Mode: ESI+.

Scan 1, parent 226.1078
peaks = [(124.074, 0.05), (126.034, 0.02), (126.055, 0.40, "C6H8NO2+"), (127.059, 0.02), (135.947, 0.02), (136.040, 0.04, "C7H6NO2+ (loss of C4H10O2)"), (137.133, 0.02), (142.053, 0.03), (149.062, 0.03), (159.051, 0.03), (159.089, 0.03), (165.891, 0.03), (166.067, 0.04), (169.080, 0.02), (179.116, 0.03), (181.030, 0.02), (182.122, 0.02), (194.094, 0.04), (205.097, 0.02), (226.107, 1.00, "precursor")]
Which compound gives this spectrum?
Best ion formula, uncertain: C11H16NO4+. (p = 0.69). RT 3.3 min.

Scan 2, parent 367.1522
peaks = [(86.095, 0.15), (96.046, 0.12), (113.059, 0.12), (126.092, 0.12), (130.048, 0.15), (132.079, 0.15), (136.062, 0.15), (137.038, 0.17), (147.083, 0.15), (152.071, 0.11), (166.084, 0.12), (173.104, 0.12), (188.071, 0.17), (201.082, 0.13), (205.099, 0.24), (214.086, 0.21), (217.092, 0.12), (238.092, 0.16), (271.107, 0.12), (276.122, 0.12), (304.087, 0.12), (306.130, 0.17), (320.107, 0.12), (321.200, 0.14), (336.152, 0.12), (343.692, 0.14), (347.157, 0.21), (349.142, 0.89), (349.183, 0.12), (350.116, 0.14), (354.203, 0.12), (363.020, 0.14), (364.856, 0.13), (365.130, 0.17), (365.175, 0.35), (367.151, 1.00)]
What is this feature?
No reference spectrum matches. No formula scored well. Precursor loses H2O to 349.142, C6H10O5 to 205.099. Low-mass fragments fit 152.071 C8H10NO2+, 126.092 C7H12NO+. RT 3.3 min.

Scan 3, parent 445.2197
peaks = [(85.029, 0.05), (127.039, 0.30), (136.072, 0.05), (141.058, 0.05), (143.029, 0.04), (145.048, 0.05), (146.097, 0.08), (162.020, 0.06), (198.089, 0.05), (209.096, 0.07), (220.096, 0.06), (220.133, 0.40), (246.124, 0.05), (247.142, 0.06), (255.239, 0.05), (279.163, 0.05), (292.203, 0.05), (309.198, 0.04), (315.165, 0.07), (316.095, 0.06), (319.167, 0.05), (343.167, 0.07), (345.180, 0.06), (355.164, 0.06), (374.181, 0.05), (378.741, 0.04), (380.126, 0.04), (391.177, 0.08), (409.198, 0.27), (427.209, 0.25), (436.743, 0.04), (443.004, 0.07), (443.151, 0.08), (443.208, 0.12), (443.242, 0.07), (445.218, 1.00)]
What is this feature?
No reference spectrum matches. Formula candidates: C20H33N2O9+ (74% of fragment height). Top candidate: [M+H]+ of C20H32N2O9. If C20H33N2O9+: fragments: 427.209 C20H31N2O8+, 409.198 C20H29N2O7+, 374.181 C17H28NO8+, 355.164 C20H23N2O4+, 345.180 C19H25N2O4+, 343.167 C19H23N2O4+, 319.167 C17H23N2O4+, 315.165 C12H27O9+, 220.133 C13H18NO2+, 209.096 C15H13O+, 146.097 C10H12N+, 127.039 C6H7O3+, 85.029 C4H5O2+. Precursor loses H2O to 427.209, 2 H2O to 409.198. RT 3.3 min.

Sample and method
Source: Mus musculus
Instrument: Bruker impact HD (Q-TOF)
Study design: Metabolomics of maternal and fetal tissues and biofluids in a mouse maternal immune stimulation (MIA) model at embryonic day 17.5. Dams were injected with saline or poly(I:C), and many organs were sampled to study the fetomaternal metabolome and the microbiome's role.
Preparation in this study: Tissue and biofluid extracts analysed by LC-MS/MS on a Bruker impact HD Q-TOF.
Treatment: saline (vehicle control)
Time: embryonic day 17.5
Material: maternal liver
Study: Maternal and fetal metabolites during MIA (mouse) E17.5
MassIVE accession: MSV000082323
